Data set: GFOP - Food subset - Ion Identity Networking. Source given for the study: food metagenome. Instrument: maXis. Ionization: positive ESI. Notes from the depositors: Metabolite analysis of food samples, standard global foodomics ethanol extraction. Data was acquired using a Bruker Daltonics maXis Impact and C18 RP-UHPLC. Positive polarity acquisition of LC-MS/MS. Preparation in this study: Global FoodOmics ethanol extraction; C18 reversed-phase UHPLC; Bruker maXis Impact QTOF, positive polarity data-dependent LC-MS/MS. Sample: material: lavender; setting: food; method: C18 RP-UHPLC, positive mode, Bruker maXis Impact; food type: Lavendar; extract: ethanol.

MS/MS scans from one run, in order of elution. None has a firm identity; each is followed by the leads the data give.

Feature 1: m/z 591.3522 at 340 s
469.331  100.00 [C30H45O4+ (loss of C3H6O5)]
405.316  81.20 [C29H41O+ (loss of C4H10O8)]
201.164  68.51 [C15H21+]
451.323  58.94
187.150  58.64
219.175  50.49 [C15H23O+]
249.147  46.17
205.160  42.63
133.101  37.11 [C10H13+]
470.334  33.96
407.330  33.13 [C29H43O+ (loss of C4H8O8)]
433.310  29.86 [C30H41O2+ (loss of C3H10O7)]
423.323  29.25
213.161  29.20
Assignment: Tentative composition C33H51O9+. Estimated probability 0.56.

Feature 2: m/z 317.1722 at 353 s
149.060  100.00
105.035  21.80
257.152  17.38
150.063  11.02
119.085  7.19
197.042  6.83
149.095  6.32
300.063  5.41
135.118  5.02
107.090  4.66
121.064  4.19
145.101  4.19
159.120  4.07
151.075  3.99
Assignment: Mass differences fit C2H4O2 to 257.152. Small ions: 119.085 C9H11+.

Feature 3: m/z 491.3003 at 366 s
147.044  100.00 [C9H7O2+]
165.055  18.60 [C9H9O3+]
327.252  13.94 [C19H35O4+ (loss of C9H8O3)]
148.047  5.88
147.116  5.11 [C11H15+]
135.113  4.82
119.050  4.65 [C8H7O+]
328.254  4.02
133.102  3.15
201.165  2.92
489.253  2.92
95.085  2.89
109.097  2.70
175.148  2.59
Assignment: C28H43O7+; most likely C28H42O7 as [M+H]+. No structure assigned. Estimated probability 0.82.

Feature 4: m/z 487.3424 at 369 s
161.132  100.00 [C12H17+]
423.327  66.94 [C29H43O2+ (loss of CH2O2 + H2O)]
441.336  55.96 [C29H45O3+ (loss of CH2O2)]
147.117  47.61 [C11H15+]
173.133  43.43 [C13H17+]
405.317  43.04
469.330  39.99 [C30H45O4+ (loss of H2O)]
119.086  38.96 [C9H11+]
147.043  37.06 [C9H7O2+]
133.101  34.64 [C10H13+]
187.148  33.81 [C14H19+]
135.117  33.18 [C10H15+]
185.133  31.84 [C14H17+]
121.101  29.86 [C9H13+]
Assignment: Composition C30H47O5+; not identified further. This scan alone may not settle the call. Estimated probability 0.96.

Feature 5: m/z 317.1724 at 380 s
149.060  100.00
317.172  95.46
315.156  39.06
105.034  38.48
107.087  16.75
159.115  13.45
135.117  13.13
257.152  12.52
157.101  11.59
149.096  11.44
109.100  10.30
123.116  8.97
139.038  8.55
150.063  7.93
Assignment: Mass differences fit C2H4O2 to 257.152. Small ions: 149.096 C10H13O+, 135.117 C10H15+.

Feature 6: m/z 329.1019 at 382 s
197.044  100.00 [C9H9O5+ (loss of C9H8O)]
268.072  43.65
296.066  42.92
329.103  41.31 [C18H17O6+ precursor]
182.022  22.64
149.059  19.65
314.079  15.28 [C17H14O6+•]
161.060  11.63 [C10H9O2+ (loss of C8H8O4)]
133.064  10.71 [C9H9O+ (loss of C9H8O5)]
136.015  8.67
154.030  7.56
198.049  7.21
105.034  6.79 [C7H5O+]
269.079  6.76
Assignment: C18H17O6+; most likely C18H16O6 as [M+H]+. No structure assigned. Estimated probability 0.72.
Structure candidates for C18H16O6 [M+H]+, most likely first: 0.10 COc1cc(-c2cc(=O)c3c(O)c(O)c(OC)cc3o2)ccc1C | 0.90 not listed

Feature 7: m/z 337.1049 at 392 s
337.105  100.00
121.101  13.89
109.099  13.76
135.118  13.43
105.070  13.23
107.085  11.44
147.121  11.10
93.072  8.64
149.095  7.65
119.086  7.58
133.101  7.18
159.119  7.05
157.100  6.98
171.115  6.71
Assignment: C18H18NaO5+; most likely C18H18O5 as [M+Na]+. No structure assigned.

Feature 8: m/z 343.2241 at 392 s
343.225  100.00 [C20H32NaO3+ precursor]
163.074  12.62 [C8H12NaO2+ (loss of C12H20O)]
121.103  5.96
341.206  5.25
105.032  4.73 [C5H6NaO+]
133.103  4.46
143.091  4.38
107.085  3.91 [C8H11+]
105.070  3.67 [C8H9+]
Assignment: [M+Na]+ of C20H32O3; best candidate, uncertain: Grindelic acid, CC1=CCC2C(C)(C)CCCC2(C)C12CCC(C)(CC(=O)O)O2. Estimated probability 0.66.
Structure candidates for C20H32O3 [M+Na]+, most likely first: 0.66 Grindelic acid, CC1=CCC2C(C)(C)CCCC2(C)C12CCC(C)(CC(=O)O)O2 | 0.34 not listed

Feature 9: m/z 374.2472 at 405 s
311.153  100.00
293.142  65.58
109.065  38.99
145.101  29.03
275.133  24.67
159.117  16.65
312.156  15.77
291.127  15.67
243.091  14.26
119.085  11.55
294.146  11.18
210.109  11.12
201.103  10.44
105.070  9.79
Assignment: Small ions: 159.117 C12H15+, 145.101 C11H13+, 119.085 C9H11+, 109.065 C7H9O+, 105.070 C8H9+.

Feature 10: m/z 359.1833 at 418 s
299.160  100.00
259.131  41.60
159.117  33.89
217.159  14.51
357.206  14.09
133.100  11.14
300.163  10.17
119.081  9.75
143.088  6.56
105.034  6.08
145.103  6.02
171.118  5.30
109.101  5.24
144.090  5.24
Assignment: Tentative composition C19H28NaO5+.

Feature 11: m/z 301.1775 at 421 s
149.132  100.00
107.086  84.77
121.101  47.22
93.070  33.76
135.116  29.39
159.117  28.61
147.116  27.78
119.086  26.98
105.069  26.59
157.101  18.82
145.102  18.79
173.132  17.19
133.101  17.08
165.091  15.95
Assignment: Small ions: 165.091 C10H13O2+, 159.117 C12H15+, 149.132 C11H17+, 147.116 C11H15+, 133.101 C10H13+, 121.101 C9H13+, 119.086 C9H11+, 107.086 C8H11+, 105.069 C8H9+, 93.070 C7H9+.

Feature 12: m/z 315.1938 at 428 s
149.059  100.00 [C9H9O2+ (loss of C9H19NaO)]
105.034  22.58 [C7H5O+]
150.064  11.91
149.093  9.45
315.192  9.12 [C18H28NaO3+ precursor]
131.087  8.80
95.051  5.31
107.086  5.05 [C8H11+]
93.073  4.92
Assignment: [M+Na]+ of C18H28O3; best candidate, uncertain: 2-nonoxyethyl benzoate, CCCCCCCCCOCCOC(=O)c1ccccc1. Estimated probability 0.66.
Structure candidates for C18H28O3 [M+Na]+, most likely first: 0.66 2-nonoxyethyl benzoate, CCCCCCCCCOCCOC(=O)c1ccccc1 | 0.34 not listed

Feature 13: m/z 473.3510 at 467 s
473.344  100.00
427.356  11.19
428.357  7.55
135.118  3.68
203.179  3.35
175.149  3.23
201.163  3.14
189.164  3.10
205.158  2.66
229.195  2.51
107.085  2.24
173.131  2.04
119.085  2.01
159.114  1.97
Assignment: Small ions: 119.085 C9H11+.

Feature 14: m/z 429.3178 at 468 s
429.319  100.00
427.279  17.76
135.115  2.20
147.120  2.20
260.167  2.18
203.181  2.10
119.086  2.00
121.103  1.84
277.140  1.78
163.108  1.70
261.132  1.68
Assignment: Small ions: 163.108 C6H15N2O3+, 119.086 C9H11+.

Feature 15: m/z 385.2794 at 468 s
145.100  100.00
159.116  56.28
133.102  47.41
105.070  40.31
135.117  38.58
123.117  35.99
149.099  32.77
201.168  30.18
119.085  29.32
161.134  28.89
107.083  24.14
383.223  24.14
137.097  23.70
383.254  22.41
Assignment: Small ions: 135.117 C10H15+, 123.117 C9H15+.

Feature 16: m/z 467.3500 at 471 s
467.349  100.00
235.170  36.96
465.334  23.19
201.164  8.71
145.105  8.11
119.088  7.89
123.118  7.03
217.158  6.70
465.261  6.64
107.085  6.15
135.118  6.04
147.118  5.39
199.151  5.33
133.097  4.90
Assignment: Small ions: 133.097 C5H13N2O2+, 107.085 C8H11+.

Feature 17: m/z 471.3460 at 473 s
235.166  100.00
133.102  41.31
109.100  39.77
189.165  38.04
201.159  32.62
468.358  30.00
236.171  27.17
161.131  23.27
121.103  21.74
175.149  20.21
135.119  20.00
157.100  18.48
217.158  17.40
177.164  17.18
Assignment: Composition C30H47O4+; not identified further. Much of the strong signal is not assigned to this ion.

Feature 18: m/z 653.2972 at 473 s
653.298  100.00 [C37H41N4O7+ precursor]
337.106  42.99 [C18H15N3O4+•]
593.276  24.01 [C35H37N4O5+ (loss of C2H4O2)]
635.285  21.18 [C37H39N4O6+ (loss of H2O)]
594.282  11.07
638.272  10.12
338.108  9.44
636.294  8.17 [C37H40N4O6+•]
639.281  7.16 [C36H39N4O7+ (loss of CH2)]
575.268  5.79
578.257  5.01
565.273  4.36
595.292  3.68 [C35H39N4O5+ (loss of C2H2O2)]
625.298  3.64
Assignment: Tentative composition C37H41N4O7+. Estimated probability 0.70.
